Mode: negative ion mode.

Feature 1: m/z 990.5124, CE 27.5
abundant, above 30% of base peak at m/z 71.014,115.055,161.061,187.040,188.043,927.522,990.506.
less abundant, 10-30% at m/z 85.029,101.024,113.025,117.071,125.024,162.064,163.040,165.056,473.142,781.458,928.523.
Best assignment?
By mass alone: 125.024 C6H5O3-, 117.071 C9H9-, 115.055 C9H7-, 113.025 C5H5O3-, 101.024 C4H5O3-, 85.029 C4H5O2-, 71.014 C3H3O2-. No confident formula. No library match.

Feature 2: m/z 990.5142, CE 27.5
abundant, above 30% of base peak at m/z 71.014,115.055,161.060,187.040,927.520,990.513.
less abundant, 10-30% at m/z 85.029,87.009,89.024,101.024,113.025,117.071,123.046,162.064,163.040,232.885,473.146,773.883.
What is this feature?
By mass alone: 123.046 C7H7O2-, 115.055 C9H7-, 113.025 C5H5O3-, 101.024 C4H5O3-, 89.024 C3H5O3-, 87.009 C3H3O3-, 85.029 C4H5O2-, 71.014 C3H3O2-. Commonly read as 113.025 (hexuronic acid or hexose fragment), 89.024 (lactate), though other structures fit. No confident formula. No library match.

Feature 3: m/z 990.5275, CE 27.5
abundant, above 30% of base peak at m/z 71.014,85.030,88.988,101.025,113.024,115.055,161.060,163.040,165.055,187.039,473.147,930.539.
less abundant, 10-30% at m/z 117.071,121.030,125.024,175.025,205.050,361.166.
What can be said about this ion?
By mass alone: 125.024 C6H5O3-, 117.071 C9H9-, 115.055 C9H7-, 113.024 C5H5O3-, 101.025 C4H5O3-, 85.030 C4H5O2-, 71.014 C3H3O2-. Commonly read as 113.024 (hexuronic acid or hexose fragment), though other structures fit. No confident formula. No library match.

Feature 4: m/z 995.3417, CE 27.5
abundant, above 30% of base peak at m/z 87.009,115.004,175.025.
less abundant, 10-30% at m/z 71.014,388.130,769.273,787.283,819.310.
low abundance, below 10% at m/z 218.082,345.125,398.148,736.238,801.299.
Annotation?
Neutral losses: C6H8O6 to 819.310. By mass alone: 115.004 C4H3O4-, 87.009 C3H3O3-, 71.014 C3H3O2-. No confident formula. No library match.

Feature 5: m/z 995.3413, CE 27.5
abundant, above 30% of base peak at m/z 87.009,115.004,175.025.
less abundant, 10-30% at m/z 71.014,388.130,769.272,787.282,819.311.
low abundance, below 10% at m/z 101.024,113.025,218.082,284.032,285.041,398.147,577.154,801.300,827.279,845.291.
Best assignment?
Neutral losses: C6H8O6 to 819.311. By mass alone: 115.004 C4H3O4-, 87.009 C3H3O3-, 71.014 C3H3O2-. No confident formula. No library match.

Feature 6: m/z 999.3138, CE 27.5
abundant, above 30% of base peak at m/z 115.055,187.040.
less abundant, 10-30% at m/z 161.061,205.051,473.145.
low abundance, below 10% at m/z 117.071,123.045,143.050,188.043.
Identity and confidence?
By mass alone: 143.050 C10H7O-, 117.071 C9H9-, 115.055 C9H7-. No confident formula. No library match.

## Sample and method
Species named by the depositors: Arundina graminifolia
MS platform: Q Exactive
Data set: Reference metabolome of Arundina graminifolia, several tissues, redundant spectra removed
